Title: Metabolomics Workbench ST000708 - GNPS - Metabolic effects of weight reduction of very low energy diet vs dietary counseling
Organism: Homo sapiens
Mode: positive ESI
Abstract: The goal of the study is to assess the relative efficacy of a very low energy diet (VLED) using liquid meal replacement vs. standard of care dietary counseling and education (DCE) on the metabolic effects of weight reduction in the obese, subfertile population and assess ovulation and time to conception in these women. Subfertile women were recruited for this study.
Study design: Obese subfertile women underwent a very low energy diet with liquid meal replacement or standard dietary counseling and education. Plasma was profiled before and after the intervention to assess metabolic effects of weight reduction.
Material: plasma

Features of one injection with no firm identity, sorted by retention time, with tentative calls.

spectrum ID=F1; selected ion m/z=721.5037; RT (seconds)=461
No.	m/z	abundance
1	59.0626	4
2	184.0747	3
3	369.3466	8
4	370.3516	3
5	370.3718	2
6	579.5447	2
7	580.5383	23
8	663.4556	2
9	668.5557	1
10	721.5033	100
Tentative composition C44H70N2O4P+. Another ion of the same compound would help confirm this.

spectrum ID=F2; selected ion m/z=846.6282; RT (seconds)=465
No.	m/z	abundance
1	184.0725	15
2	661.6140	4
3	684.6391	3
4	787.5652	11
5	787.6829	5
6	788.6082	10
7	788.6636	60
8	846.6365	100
Tentative composition C48H90NNaO7P+. A better scan would help confirm this.

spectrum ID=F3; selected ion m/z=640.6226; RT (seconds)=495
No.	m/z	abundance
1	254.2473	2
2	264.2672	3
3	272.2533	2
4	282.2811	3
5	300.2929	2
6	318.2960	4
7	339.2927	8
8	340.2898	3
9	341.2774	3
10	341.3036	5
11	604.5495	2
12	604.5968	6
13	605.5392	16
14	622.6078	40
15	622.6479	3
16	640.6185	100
Ion formula C40H82NO4+; adduct and structure open. A better scan would help confirm this.

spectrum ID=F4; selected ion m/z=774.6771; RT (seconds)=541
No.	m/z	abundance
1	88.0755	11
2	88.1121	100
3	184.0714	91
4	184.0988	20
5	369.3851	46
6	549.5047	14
Low-mass fragments fit 88.1121 C5H14N+, 88.0755 C4H10NO+. Formula: undetermined. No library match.

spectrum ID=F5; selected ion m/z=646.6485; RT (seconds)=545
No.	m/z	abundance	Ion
1	252.2667	2	C17H34N+
2	264.2668	31	C18H34N+
3	277.2146	3	C18H29O2+
4	278.2200	2
5	278.2825	7	C19H36N+
6	282.2773	4	C18H36NO+
7	292.2991	3	C20H38N+
8	296.2923	1
9	367.3360	2
10	368.3397	3
11	369.3515	18
12	370.3540	25
13	616.6373	2	C42H82NO+
14	628.6375	8	C43H82NO+
15	646.6456	100	precursor
Tentative composition C43H84NO2+. Estimated probability 0.73.

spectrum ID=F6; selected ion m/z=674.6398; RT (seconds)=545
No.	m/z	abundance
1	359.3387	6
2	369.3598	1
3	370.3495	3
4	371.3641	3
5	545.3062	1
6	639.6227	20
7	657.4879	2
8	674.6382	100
Ion formula C42H85NNaO3+; adduct and structure open. Another ion of the same compound would help confirm this.

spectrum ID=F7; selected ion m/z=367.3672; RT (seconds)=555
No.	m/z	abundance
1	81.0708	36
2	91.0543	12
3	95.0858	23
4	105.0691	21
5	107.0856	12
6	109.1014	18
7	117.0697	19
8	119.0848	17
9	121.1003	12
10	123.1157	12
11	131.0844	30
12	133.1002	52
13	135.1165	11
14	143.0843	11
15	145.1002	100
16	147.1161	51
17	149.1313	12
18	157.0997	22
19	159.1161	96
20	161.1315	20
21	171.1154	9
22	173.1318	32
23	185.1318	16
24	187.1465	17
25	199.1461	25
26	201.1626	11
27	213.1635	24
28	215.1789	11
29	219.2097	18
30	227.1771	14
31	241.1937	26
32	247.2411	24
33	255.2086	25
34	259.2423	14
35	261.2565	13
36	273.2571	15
Low-mass fragments fit 161.1315 C12H17+, 159.1161 C12H15+, 149.1313 C11H17+, 147.1161 C11H15+, 145.1002 C11H13+, 143.0843 C11H11+, 135.1165 C10H15+, 133.1002 C10H13+, 131.0844 C10H11+, 123.1157 C9H15+, 121.1003 C9H13+, 119.0848 C9H11+, 117.0697 C9H9+, 109.1014 C8H13+, 107.0856 C8H11+, 105.0691 C8H9+, 95.0858 C7H11+, 91.0543 C7H7+. Formula: undetermined. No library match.

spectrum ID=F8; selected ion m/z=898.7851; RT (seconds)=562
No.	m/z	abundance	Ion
1	599.5020	19	C39H67O4+
2	603.5325	12	C39H71O4+
3	863.7530	6
4	881.7551	100	C57H101O6+
Ion C57H104NO6+, likely [M+NH4]+ of C57H100O6; structure open. Class: Glycerolipids. Estimated probability 0.86.

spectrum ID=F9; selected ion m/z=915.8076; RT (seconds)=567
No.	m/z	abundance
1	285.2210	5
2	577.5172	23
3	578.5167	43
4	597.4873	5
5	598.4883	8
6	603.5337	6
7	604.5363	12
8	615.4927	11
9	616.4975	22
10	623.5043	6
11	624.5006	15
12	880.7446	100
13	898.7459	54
Tentative composition C57H107N2O6+. Another ion of the same compound would help confirm this.

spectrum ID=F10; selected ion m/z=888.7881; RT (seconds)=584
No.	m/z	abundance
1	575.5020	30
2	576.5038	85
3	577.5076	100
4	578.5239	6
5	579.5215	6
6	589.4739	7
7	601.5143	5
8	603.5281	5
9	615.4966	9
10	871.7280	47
Tentative composition C56H104NO6+. What was isolated is the M+2 isotope of that ion.

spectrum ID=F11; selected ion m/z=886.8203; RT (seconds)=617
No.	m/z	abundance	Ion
1	587.5004	65	C38H67O4+
2	589.5156	100	C38H69O4+
3	591.5302	9	C38H71O4+
4	599.4998	43
5	601.5156	60	C39H69O4+
6	851.7418	4
7	869.7538	37
Tentative composition C57H108NO5+. Another ion of the same compound would help confirm this. Estimated probability 0.56.

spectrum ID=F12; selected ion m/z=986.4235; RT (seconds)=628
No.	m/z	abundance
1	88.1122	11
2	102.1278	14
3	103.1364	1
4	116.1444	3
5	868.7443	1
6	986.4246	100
Low-mass fragments fit 102.1278 C6H16N+, 88.1122 C5H14N+. Formula: undetermined. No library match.

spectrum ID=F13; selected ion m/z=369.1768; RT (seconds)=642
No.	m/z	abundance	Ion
1	81.0708	23
2	95.0856	27	C7H11+
3	105.0698	15	C8H9+
4	107.0853	16	C8H11+
5	109.1007	30	C8H13+
6	119.0854	29	C9H11+
7	121.1007	26	C9H13+
8	123.1162	23	C9H15+
9	133.1009	35	C10H13+
10	135.1162	64	C10H15+
11	147.1163	98	C11H15+
12	149.1317	44	C11H17+
13	159.1161	16	C12H15+
14	161.1317	100	C12H17+
15	163.1473	20	C12H19+
16	175.1476	52	C13H19+
17	179.1781	13	C13H23+
18	187.1476	15	C14H19+
19	189.1630	31	C14H21+
20	193.1940	13
21	201.1628	24	C15H21+
22	203.1785	32	C15H23+
23	205.1945	15	C15H25+
24	215.1786	44	C16H23+
25	217.1943	21	C16H25+
26	219.2094	22
27	229.1941	26	C17H25+
28	233.2253	31
29	243.2099	45
30	245.2251	13
31	247.2413	20
32	257.2256	33
33	259.2412	39
34	273.2567	26
35	287.2725	33
36	313.2886	13
Tentative composition C19H26N2NaO4+. This spectrum alone may not be enough to confirm it. Estimated probability 0.72.

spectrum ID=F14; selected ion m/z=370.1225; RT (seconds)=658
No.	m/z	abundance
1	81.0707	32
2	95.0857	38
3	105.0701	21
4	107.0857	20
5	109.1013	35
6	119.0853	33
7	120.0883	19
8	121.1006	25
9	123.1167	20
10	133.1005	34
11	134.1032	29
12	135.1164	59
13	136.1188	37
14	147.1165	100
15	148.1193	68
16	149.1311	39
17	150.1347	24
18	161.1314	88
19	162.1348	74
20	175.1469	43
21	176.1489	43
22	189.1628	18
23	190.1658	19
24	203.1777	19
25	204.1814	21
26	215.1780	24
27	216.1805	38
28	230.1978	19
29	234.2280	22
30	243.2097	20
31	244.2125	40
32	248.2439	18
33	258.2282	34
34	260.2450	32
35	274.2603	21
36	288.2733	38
Low-mass fragments fit 161.1314 C12H17+, 147.1165 C11H15+, 135.1164 C10H15+, 133.1005 C10H13+, 123.1167 C9H15+, 121.1006 C9H13+, 119.0853 C9H11+, 109.1013 C8H13+, 107.0857 C8H11+, 105.0701 C8H9+, 95.0857 C7H11+. Formula: undetermined. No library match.

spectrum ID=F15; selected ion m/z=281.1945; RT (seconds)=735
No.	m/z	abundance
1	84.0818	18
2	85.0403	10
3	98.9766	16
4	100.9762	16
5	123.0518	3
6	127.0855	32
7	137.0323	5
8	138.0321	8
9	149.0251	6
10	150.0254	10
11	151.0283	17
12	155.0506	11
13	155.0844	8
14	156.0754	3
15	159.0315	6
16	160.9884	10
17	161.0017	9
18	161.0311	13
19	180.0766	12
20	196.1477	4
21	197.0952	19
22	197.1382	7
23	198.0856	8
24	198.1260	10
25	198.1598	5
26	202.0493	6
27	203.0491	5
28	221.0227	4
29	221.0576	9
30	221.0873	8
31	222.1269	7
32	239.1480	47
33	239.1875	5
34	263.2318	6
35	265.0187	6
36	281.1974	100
Neutral losses: C3H6 to 239.1480. Low-mass fragments fit 85.0403 C3H5N2O+. Formula: undetermined. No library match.

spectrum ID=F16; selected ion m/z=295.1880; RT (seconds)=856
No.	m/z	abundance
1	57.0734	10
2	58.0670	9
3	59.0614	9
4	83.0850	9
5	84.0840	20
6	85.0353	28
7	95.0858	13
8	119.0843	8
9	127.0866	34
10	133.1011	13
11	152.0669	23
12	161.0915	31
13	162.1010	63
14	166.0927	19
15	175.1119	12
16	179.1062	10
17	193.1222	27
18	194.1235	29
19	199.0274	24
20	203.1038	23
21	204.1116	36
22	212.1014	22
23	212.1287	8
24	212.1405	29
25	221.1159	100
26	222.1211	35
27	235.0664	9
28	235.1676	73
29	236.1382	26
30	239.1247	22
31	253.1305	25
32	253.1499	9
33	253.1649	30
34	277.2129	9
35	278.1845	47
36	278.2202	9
Neutral losses: C4H8 to 239.1247, C2H4O2 to 235.1676. Low-mass fragments fit 119.0843 C9H11+, 95.0858 C7H11+, 83.0850 C6H11+. Formula: undetermined. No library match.
